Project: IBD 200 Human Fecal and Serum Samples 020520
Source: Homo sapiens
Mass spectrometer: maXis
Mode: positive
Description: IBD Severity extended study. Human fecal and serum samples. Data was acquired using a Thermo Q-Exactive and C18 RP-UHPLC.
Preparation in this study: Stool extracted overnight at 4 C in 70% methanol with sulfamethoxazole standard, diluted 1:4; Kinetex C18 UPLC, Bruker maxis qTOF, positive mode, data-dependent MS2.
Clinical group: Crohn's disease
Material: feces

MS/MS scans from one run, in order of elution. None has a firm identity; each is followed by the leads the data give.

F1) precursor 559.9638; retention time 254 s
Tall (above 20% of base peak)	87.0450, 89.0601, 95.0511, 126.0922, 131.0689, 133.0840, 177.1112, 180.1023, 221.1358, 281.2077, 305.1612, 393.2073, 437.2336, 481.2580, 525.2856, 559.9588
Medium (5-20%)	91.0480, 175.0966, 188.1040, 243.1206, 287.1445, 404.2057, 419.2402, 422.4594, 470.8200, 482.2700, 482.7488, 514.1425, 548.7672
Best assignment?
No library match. No formula scored well. Low-mass fragments fit 89.0601 C4H9O2+, 87.0450 C4H7O2+. Often a marker: 89.0601 (polyethylene glycol unit); isomers are possible.

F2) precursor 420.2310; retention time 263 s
Tall (above 20% of base peak)	295.1433 [C18H19N2O2+ loss of C7H11NO], 296.1479
Medium (5-20%)	83.0875, 126.0930 [C7H12NO+], 221.1053 [C15H13N2+ loss of C10H17NO3], 235.1229 [C16H15N2+ loss of C9H15NO3], 297.1494
Short (below 5%)	84.0436, 121.0648, 141.1087, 164.0699, 180.1000, 213.0706, 223.1224, 236.1279, 277.1320, 282.8808, 303.1462, 318.9726, 330.2406, 332.7328
Identity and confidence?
Ion formula probably C25H30N3O3+. (p = 0.71)

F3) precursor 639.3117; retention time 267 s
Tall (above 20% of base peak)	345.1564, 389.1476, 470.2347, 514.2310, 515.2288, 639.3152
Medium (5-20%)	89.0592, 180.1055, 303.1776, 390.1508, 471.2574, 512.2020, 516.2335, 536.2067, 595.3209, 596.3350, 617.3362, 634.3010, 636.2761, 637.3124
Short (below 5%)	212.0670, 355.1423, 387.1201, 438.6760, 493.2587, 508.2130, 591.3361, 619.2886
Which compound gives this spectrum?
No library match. No formula scored well. Precursor loses CO2 to 595.3209. Low-mass fragments fit 89.0592 C4H9O2+.
